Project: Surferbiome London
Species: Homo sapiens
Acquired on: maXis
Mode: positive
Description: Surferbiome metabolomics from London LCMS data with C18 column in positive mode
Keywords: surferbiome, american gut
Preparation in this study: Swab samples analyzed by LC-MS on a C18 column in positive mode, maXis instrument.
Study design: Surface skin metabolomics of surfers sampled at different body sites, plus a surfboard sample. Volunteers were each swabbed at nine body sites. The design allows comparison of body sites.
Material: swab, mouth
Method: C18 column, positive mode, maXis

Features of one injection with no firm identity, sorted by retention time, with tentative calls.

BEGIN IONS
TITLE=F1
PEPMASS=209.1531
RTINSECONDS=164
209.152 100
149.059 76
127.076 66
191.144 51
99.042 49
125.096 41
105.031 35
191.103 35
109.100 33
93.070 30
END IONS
Tentative composition C13H21O2+. Much of the strong signal is not assigned to this ion.

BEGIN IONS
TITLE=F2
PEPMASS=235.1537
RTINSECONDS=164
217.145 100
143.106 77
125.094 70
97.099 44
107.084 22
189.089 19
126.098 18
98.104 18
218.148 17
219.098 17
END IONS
Tentative composition C11H23O5+. A better scan would help confirm this.

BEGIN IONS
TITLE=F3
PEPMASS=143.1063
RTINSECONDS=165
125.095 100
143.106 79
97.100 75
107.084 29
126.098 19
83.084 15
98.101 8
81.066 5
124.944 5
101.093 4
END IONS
Ion formula C8H15O2+; adduct and structure open. A better scan would help confirm this.

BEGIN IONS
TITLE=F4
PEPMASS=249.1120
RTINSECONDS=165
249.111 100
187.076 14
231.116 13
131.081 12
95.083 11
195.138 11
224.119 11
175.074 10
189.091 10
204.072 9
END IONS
Tentative composition C14H17O4+. A better scan would help confirm this.

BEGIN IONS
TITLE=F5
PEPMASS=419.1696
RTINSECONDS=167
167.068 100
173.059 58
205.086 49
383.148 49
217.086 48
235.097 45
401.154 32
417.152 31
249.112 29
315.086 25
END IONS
Ion formula C22H27O8+; adduct and structure open.

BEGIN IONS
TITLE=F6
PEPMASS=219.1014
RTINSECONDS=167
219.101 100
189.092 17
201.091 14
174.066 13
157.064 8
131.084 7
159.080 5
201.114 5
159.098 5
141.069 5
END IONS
Ion formula C13H15O3+; adduct and structure open.

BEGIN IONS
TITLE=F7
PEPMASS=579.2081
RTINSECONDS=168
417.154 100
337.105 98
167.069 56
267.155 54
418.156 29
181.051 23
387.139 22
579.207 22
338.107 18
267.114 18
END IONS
Losses from the precursor: C6H10O5 to 417.154. No formula scored well. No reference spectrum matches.

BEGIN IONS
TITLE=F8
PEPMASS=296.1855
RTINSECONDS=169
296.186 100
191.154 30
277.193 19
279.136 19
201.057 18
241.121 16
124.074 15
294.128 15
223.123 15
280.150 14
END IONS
Tentative composition C16H26NO4+. A better scan would help confirm this.

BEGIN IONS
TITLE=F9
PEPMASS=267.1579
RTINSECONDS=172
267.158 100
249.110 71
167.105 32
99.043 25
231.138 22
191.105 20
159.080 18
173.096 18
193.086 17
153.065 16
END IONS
Tentative composition C15H23O4+. A better scan would help confirm this.

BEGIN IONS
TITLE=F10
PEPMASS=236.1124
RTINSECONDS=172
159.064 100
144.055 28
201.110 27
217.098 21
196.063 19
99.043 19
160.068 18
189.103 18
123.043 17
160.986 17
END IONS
Tentative composition C9H18NO6+. A better scan would help confirm this. Much of the strong signal is not assigned to this ion.

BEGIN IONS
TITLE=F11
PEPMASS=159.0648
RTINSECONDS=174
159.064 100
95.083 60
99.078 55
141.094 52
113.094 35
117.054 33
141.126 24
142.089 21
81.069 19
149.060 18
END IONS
Losses from the precursor: C2H2O to 117.054. Fragments with one fitting formula: 117.054 C5H9O3+, 81.069 C6H9+. No formula scored well. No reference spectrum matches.

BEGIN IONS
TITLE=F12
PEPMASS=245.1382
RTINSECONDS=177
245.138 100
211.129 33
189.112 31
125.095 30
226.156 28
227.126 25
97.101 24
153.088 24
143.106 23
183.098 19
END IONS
Tentative composition C12H21O5+.

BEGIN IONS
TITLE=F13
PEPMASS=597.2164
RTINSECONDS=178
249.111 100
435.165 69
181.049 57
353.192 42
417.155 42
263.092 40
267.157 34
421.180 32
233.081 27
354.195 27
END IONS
Tentative composition C26H38NaO14+. (p = 0.54).
Peaks: m/z 181.049 C9H9O4+; m/z 233.081 C13H13O4+; m/z 249.111 C14H17O4+; m/z 263.092 C14H15O5+; m/z 421.180 C20H30NaO8+; m/z 435.165 C22H27O9+

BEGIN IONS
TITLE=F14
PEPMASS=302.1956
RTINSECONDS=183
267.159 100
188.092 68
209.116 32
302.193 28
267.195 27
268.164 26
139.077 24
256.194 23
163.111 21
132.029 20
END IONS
Tentative composition C15H28NO5+.

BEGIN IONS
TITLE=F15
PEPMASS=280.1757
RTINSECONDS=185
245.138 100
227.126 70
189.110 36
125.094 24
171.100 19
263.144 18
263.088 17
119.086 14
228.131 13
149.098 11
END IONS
A weak lead: MG 9:1;O2, C12H22O6, [M+NH4]+. (p = 0.54).
Peaks: m/z 171.100 C9H15O3+; m/z 189.110 C9H17O4+; m/z 227.126 C12H19O4+; m/z 245.138 C12H21O5+

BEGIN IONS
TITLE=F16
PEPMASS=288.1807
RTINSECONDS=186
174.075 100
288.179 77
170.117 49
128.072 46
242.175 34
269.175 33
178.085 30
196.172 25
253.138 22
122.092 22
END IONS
Tentative composition C14H26NO5+.

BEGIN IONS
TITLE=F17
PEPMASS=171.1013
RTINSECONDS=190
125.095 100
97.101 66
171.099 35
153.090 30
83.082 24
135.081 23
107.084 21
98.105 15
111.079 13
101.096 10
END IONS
Ion formula C9H15O3+; adduct and structure open. A better scan would help confirm this. (p = 0.98).
Peaks: m/z 97.101 C7H13+; m/z 101.096 C6H13O+; m/z 125.095 C8H13O+; m/z 153.090 C9H13O2+; m/z 171.099 C9H15O3+ precursor

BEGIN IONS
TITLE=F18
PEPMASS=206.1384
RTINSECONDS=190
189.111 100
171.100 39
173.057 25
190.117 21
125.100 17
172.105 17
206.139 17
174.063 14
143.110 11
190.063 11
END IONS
Ion formula C9H20NO4+; adduct and structure open. A better scan would help confirm this. (p = 0.97).
Peaks: m/z 171.100 C9H15O3+; m/z 189.111 C9H17O4+; m/z 206.139 C9H20NO4+ precursor

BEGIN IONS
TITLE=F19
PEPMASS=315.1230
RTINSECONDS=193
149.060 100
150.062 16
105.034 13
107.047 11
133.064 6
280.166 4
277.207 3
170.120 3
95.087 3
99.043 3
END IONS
Likely formula C18H18O5 ([M+H]+, ion C18H19O5+). A better scan would help confirm this. (p = 0.79).
Peaks: m/z 133.064 C9H9O+; m/z 149.060 C9H9O2+
Candidates for C18H18O5 [M+H]+, with the chance of each: Diethylene glycol dibenzoate, O=C(OCCOCCOC(=O)c1ccccc1)c1ccccc1 (17%); not listed (83%)

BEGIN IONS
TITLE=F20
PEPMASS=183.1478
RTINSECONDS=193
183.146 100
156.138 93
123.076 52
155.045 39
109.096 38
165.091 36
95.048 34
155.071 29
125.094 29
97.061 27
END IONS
No formula scored well. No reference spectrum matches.

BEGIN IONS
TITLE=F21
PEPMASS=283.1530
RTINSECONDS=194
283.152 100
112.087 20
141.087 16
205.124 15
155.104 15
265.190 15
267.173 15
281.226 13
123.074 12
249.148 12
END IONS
Tentative composition C15H23O5+. A better scan would help confirm this.

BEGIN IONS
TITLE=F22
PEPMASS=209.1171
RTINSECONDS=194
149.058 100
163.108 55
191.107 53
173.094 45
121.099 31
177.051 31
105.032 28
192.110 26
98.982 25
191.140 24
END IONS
Tentative composition C12H17O3+.

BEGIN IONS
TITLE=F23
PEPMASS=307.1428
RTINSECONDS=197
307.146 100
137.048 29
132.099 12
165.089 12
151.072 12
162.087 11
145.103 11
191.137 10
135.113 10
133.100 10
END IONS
Fragments with one fitting formula: 133.100 C10H13+. No formula scored well. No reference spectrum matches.

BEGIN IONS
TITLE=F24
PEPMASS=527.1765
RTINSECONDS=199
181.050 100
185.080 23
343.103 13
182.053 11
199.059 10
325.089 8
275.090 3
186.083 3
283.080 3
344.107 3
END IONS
Tentatively COc1cc(C(=O)OCC2OC(Oc3cc(OC)c(OC)c(OC)c3)C(O)C(O)C2O)cc(OC)c1O or a related isomer (C24H30O13, [M+H]+). (p = 0.53).
Peaks: m/z 181.050 C9H9O4+; m/z 185.080 C9H13O4+; m/z 199.059 C9H11O5+; m/z 325.089 C15H17O8+; m/z 343.103 C15H19O9+
Candidates for C24H30O13 [M+H]+, with the chance of each: COc1cc(C(=O)OCC2OC(Oc3cc(OC)c(OC)c(OC)c3)C(O)C(O)C2O)cc(OC)c1O (12%); COc1cc(OC)c(OC2OC(COC(=O)c3cc(OC)c(O)c(OC)c3)C(O)C(O)C2O)c(OC)c1 (in silico) (4%); not listed (84%)

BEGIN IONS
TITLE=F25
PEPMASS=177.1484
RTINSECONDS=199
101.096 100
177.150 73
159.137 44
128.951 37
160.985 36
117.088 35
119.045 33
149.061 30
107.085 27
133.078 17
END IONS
Losses from the precursor: H2O to 159.137. Fragments with one fitting formula: 101.096 C6H13O+. No formula scored well. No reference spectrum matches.

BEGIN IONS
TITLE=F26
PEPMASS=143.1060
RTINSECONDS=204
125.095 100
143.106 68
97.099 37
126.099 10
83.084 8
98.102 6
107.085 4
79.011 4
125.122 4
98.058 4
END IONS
Ion formula C8H15O2+; adduct and structure open. A better scan would help confirm this. (p = 0.94).
Peaks: m/z 107.085 C8H11+; m/z 125.095 C8H13O+; m/z 143.106 C8H15O2+ precursor

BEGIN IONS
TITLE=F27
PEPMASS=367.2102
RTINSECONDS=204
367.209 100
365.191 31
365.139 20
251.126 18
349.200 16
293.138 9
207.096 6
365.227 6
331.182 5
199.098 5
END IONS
Tentative composition C18H32NaO6+. A better scan would help confirm this.

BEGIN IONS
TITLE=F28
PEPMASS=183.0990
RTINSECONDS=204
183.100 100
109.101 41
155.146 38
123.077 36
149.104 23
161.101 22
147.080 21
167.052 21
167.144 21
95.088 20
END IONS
Tentative composition C6H11N6O+. A better scan would help confirm this. Much of the strong signal is not assigned to this ion.

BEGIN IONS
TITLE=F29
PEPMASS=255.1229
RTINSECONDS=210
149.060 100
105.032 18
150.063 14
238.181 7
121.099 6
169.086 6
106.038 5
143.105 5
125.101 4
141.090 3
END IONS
Tentative composition C13H19O5+. (p = 0.54).
Peaks: m/z 149.060 C9H9O2+; m/z 169.086 C9H13O3+

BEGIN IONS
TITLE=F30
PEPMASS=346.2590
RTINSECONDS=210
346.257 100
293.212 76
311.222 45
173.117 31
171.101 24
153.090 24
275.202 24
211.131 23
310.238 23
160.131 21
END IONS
Tentative composition C18H36NO5+. A better scan would help confirm this.

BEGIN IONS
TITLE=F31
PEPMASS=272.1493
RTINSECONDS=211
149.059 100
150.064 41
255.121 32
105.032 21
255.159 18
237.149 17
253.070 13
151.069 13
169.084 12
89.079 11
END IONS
Tentative composition C13H22NO5+. (p = 0.57).
Peaks: m/z 105.032 C7H5O+; m/z 149.059 C9H9O2+; m/z 255.121 C13H19O5+

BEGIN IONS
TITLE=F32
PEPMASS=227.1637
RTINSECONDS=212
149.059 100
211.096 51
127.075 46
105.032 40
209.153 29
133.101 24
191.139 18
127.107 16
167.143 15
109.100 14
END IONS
Tentative composition C13H23O3+. A better scan would help confirm this. Much of the strong signal is not assigned to this ion.

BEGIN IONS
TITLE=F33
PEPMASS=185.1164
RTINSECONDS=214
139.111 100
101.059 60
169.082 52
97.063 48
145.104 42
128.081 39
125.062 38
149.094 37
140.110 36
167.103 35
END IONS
Ion formula C10H17O3+; adduct and structure open. A better scan would help confirm this. Much of the strong signal is not assigned to this ion.

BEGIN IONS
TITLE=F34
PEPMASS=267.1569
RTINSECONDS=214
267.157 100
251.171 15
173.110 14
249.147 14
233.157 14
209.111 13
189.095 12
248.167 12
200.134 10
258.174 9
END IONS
Tentative composition C13H24NaO4+. The call may need more than this one scan.
